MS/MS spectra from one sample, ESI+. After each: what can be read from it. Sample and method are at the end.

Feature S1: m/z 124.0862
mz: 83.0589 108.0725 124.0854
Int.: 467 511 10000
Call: Composition C6H10N3+; not identified further. A better scan would help confirm this. tR 8.4 min.

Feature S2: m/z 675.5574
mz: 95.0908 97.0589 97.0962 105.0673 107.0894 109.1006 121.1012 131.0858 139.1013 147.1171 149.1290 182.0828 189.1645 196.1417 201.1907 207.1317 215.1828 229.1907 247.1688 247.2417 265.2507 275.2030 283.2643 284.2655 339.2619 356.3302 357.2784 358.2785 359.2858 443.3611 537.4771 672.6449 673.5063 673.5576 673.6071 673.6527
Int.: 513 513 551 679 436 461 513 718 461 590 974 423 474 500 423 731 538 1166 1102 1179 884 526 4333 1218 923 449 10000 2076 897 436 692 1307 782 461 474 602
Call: Ion formula probably C42H75O6+. A better scan would help confirm this. Estimated probability 0.83. tR 8.5 min.

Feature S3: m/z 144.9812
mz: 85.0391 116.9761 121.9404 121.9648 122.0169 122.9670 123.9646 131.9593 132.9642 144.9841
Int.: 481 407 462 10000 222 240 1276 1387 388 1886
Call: Reads as inorganic or metal-containing ion. Estimated probability 0.80. tR 8.5 min.

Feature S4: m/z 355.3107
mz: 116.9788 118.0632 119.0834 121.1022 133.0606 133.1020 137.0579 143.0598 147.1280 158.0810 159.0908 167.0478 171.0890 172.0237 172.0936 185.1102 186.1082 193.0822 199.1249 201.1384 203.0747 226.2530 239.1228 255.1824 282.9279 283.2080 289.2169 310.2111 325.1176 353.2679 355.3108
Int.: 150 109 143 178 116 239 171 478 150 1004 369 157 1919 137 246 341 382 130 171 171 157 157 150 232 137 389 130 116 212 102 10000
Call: Assigned ions: 226.2530 C15H32N+, 201.1384 C13H17N2+, 159.0908 C10H11N2+, 143.0598 C9H7N2+. Ion formula probably C24H39N2+. tR 8.5 min.

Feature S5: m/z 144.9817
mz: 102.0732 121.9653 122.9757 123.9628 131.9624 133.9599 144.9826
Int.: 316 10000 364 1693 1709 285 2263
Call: Reads as inorganic or metal-containing ion. Estimated probability 0.80. tR 8.6 min.

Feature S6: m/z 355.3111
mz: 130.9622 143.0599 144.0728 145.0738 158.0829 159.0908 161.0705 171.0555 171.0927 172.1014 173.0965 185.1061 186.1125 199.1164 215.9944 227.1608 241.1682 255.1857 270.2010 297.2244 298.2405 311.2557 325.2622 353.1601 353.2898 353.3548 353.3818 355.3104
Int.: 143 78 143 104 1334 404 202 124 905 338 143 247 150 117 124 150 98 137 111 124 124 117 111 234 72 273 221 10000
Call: Main product ions: 325.2622 C22H33N2+, 255.1857 C17H23N2+, 241.1682 C16H21N2+, 185.1061 C12H13N2+, 159.0908 C10H11N2+, 143.0599 C9H7N2+. Ion formula probably C24H39N2+. tR 8.6 min.

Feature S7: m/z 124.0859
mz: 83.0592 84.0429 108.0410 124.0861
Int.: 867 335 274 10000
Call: Composition C6H10N3+; not identified further. A better scan would help confirm this. Estimated probability 0.97. tR 8.6 min.

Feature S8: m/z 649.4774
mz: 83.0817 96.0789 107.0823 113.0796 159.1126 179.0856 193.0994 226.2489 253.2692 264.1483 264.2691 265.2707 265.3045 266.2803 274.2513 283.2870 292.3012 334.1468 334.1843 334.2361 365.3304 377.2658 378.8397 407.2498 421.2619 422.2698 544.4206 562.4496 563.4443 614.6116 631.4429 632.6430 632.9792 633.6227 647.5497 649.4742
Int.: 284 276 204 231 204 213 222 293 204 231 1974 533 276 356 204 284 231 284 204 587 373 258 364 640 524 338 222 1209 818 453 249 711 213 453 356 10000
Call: Ion formula probably C35H66N2NaO7+. Another ion of the same compound would help confirm this. tR 8.6 min.

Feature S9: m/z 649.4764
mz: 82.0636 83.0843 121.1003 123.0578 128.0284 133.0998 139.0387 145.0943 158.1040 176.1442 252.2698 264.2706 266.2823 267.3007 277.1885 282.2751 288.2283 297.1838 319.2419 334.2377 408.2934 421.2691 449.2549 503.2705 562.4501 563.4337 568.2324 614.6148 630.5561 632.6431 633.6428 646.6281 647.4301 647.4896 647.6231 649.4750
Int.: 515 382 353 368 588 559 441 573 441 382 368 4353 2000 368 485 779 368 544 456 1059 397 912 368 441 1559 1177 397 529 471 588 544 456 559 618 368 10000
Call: Ion formula probably C35H66N2NaO7+. Another ion of the same compound would help confirm this. tR 8.6 min.

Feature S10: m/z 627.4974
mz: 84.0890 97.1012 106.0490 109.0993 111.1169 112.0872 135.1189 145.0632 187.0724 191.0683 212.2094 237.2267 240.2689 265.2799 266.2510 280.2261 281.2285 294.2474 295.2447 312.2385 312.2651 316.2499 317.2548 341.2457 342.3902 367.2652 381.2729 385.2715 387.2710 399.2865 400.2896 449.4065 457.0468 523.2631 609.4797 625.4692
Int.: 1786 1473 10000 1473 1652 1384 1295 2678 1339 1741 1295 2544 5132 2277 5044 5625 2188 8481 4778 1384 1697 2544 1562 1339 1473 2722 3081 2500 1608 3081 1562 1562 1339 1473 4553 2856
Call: Ion formula probably C35H67N2O7+. A better scan would help confirm this. tR 8.6 min.

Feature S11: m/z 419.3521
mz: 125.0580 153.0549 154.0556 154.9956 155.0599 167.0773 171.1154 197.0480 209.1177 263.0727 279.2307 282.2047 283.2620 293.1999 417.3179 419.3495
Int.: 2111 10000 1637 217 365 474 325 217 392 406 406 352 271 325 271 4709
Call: Likely formula C27H46O3 ([M+H]+, ion C27H47O3+). A better scan would help confirm this. Estimated probability 0.71. tR 8.6 min.

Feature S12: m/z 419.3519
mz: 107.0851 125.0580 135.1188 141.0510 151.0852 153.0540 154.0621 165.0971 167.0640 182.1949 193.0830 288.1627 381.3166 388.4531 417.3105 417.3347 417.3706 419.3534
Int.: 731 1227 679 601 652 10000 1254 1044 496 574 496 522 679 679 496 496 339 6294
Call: Ion formula probably C27H47O3+. A better scan would help confirm this. Estimated probability 0.81. tR 8.6 min.

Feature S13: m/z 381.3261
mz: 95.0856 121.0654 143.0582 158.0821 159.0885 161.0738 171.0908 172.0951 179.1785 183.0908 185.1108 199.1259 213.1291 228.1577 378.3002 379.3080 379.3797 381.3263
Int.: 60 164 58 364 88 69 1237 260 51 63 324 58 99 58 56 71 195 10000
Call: Ion formula probably C26H41N2+. A better scan would help confirm this. tR 8.6 min.

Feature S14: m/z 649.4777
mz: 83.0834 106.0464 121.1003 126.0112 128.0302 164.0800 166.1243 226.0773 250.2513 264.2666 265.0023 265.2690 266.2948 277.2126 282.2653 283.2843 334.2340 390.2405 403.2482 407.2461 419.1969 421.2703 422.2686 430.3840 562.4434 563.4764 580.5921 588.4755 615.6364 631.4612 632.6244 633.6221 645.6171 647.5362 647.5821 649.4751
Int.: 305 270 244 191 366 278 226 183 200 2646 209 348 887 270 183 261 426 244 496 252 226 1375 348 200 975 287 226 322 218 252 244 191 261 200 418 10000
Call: Mass differences fit C3H2O3 to 563.4764. [M+Na]+ of C35H66N2O7; a weak lead is NAGlySer 14:0/16:0, CCCCCCCCCCCCCC(=O)OC(CCCCCCCC)CCCCCCC(=O)NCC(=O)NC(CO)C(=O)O or something close to it. Another ion of the same compound would help confirm this. Estimated probability 0.69. tR 8.6 min.

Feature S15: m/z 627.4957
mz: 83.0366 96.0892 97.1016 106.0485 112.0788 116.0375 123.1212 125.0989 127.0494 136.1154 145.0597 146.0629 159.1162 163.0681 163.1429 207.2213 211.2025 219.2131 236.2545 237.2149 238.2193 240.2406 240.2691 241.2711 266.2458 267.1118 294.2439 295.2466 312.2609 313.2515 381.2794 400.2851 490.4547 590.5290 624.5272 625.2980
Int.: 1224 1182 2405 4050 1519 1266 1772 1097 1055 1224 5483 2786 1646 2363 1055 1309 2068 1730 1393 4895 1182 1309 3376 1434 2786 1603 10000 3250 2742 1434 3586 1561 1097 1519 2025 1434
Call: Ion formula probably C35H67N2O7+. A better scan would help confirm this. tR 8.7 min.

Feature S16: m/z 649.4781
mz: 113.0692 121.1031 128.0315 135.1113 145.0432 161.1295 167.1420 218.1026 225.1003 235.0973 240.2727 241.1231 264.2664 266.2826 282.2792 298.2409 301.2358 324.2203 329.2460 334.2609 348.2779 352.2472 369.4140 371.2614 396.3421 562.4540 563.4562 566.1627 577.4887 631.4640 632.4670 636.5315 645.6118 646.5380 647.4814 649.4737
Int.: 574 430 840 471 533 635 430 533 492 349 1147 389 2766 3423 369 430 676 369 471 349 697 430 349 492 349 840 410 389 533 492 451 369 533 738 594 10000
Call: Mass differences fit H2O to 631.4640. [M+Na]+ of C35H66N2O7; a weak lead is NAGlySer 14:0/16:0, CCCCCCCCCCCCCC(=O)OC(CCCCCCCC)CCCCCCC(=O)NCC(=O)NC(CO)C(=O)O or something close to it. Another ion of the same compound would help confirm this. Estimated probability 0.65. tR 8.7 min.

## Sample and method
Organism or sample type: Homo sapiens
MS platform: maXis
Extract: methanol-water (1:1)
Material: feces
Method: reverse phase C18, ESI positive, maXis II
Clinical group: healthy
Title: twin study
Accession: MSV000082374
